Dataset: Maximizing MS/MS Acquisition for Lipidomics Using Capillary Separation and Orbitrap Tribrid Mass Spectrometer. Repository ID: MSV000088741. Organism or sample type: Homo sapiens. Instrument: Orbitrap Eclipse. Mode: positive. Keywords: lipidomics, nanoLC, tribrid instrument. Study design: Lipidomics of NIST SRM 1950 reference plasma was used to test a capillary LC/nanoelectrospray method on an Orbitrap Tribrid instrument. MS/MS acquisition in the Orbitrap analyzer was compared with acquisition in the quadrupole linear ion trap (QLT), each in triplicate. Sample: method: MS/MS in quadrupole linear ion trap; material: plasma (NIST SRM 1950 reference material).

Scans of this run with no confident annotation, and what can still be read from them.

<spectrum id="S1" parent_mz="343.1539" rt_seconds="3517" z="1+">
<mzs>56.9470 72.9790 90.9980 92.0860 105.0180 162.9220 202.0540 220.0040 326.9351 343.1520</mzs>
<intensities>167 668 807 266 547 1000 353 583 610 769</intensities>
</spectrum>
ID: Unassigned.

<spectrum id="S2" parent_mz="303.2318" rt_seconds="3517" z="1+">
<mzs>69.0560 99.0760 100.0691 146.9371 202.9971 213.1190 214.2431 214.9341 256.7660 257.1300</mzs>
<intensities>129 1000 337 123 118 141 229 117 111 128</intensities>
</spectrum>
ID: Tentative composition C20H31O2+. Much of the strong signal is not assigned to this ion.

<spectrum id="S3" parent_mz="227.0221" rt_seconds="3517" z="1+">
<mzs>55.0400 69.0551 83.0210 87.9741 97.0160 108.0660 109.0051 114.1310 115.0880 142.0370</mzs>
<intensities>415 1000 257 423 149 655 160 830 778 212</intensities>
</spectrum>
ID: No confident match or formula.

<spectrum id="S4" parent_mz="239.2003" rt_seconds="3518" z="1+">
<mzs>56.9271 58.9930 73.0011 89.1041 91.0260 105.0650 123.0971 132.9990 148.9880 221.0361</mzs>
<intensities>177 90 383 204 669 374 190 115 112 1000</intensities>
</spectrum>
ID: Tentative composition C15H27O2+. Much of the strong signal is not assigned to this ion.

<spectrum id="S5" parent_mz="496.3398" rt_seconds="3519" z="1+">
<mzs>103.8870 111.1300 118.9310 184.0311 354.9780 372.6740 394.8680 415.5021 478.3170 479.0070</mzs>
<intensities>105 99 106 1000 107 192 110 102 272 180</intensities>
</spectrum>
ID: Tentative composition C24H51NO7P+.

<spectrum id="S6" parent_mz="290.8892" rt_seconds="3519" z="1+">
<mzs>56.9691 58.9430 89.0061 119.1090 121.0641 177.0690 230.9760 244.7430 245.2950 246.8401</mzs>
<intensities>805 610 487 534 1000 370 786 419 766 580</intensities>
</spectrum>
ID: Unknown.

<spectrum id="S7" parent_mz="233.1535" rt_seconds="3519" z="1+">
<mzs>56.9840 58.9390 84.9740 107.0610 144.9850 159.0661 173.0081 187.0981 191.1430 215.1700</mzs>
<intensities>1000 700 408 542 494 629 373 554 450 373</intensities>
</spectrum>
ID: Neutral losses: C2H2O to 191.1430.

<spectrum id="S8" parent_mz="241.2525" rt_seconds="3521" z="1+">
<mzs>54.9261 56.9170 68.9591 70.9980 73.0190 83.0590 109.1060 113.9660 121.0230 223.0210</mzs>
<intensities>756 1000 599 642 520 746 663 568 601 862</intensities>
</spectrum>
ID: Tentative composition C16H33O+. Much of the strong signal is not assigned to this ion.

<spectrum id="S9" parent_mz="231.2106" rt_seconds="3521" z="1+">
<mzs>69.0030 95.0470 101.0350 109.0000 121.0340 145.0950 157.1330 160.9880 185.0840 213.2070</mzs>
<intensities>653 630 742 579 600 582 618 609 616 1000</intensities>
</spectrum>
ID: Not annotated.

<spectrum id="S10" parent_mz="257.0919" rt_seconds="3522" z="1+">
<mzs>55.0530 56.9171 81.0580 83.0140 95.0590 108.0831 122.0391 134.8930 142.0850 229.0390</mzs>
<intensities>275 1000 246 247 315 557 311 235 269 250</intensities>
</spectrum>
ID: Unassigned.

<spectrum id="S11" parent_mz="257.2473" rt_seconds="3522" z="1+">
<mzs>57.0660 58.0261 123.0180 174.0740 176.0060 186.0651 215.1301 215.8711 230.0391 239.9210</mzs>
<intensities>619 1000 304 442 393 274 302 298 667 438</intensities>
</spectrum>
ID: Tentative composition C16H33O2+. Much of the strong signal is not assigned to this ion.

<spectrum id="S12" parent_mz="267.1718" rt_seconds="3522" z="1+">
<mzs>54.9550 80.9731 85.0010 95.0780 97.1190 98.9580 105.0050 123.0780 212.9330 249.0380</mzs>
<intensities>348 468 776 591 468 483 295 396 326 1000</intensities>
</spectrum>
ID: Not annotated.

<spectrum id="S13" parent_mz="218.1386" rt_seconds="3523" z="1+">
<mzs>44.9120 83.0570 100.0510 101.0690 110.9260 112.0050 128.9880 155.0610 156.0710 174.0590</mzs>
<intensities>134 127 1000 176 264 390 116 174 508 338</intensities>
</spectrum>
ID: Tentative composition C10H20NO4+. Much of the strong signal is not assigned to this ion.

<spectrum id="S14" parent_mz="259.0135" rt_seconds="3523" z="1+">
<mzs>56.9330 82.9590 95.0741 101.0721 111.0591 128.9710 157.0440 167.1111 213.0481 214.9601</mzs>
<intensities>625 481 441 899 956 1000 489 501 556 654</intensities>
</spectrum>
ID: No annotation.

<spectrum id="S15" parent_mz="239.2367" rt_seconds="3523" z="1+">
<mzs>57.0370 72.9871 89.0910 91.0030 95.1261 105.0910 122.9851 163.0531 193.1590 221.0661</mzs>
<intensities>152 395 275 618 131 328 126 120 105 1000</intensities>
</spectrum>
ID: Not annotated.
